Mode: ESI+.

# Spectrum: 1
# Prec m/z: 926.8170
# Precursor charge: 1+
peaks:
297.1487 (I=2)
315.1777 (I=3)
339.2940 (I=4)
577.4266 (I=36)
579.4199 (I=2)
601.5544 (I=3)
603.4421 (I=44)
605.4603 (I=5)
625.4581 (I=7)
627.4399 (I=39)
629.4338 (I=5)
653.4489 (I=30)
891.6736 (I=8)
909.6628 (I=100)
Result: Ion formula C59H108NO6+; adduct and structure open. This scan alone may not settle the call. Some main peaks are unassigned, so the spectrum may be mixed. Observed at 1666 s.

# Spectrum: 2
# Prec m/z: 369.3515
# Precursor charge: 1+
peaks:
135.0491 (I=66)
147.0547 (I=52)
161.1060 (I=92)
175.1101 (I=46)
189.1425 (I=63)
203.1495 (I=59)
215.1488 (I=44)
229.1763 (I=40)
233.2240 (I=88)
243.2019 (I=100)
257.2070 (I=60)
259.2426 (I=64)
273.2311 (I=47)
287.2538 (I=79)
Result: Ion formula C27H45+; adduct and structure open. This scan alone may not settle the call. Some main peaks are unassigned, so the spectrum may be mixed. Observed at 1671 s.

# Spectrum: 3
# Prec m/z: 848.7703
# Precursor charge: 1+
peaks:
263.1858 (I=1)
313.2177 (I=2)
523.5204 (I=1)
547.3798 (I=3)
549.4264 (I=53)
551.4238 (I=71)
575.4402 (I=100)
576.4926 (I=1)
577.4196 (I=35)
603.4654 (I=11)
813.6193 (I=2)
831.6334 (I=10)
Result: Ion formula C53H102NO6+; adduct and structure open. This scan alone may not settle the call. Some main peaks are unassigned, so the spectrum may be mixed. Observed at 1662 s.

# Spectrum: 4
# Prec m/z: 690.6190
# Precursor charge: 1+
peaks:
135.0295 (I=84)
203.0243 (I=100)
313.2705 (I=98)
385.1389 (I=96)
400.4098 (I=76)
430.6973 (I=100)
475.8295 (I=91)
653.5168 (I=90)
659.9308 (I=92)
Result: Ion formula probably C47H80NO2+. This scan alone may not settle the call. Observed at 1671 s.

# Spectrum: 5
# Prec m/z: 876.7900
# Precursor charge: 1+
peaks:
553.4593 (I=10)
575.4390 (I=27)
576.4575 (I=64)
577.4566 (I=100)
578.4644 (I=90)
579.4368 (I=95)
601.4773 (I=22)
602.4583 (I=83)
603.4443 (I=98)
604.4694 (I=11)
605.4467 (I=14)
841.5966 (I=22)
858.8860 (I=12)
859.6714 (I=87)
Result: Ion formula probably C55H104NO6+. The selected precursor is its M+2 isotope peak. Observed at 1664 s.

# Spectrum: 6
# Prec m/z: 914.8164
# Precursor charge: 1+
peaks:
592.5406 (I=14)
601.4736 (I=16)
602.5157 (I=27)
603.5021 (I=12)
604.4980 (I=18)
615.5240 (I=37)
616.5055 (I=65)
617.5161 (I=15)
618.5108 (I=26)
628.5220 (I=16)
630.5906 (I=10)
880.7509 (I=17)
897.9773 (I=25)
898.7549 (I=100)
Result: Ion formula probably C58H108NO6+. Observed at 1670 s.

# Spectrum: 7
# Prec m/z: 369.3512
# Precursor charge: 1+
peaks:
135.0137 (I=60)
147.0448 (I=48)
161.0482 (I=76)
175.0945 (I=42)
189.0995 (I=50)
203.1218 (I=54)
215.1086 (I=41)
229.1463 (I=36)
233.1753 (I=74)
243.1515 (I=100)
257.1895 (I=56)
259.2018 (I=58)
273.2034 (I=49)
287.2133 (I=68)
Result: Ion formula C27H45+; adduct and structure open. This scan alone may not settle the call. Some main peaks are unassigned, so the spectrum may be mixed. Observed at 1662 s.

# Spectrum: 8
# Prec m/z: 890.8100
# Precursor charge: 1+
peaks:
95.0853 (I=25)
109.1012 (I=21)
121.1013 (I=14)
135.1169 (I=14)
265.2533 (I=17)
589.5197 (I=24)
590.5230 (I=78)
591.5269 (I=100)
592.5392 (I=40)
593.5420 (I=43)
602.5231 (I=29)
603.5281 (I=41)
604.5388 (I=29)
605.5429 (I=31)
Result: Ion formula C56H106NO6+; adduct and structure open. The selected precursor is its M+2 isotope peak. Observed at 1667 s.

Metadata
Organism or sample type: Homo sapiens
Instrument: LTQ Velos ETD
Clinical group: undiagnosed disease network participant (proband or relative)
Material: blood plasma
Method: LC-MS/MS lipidomics, positive mode
Project: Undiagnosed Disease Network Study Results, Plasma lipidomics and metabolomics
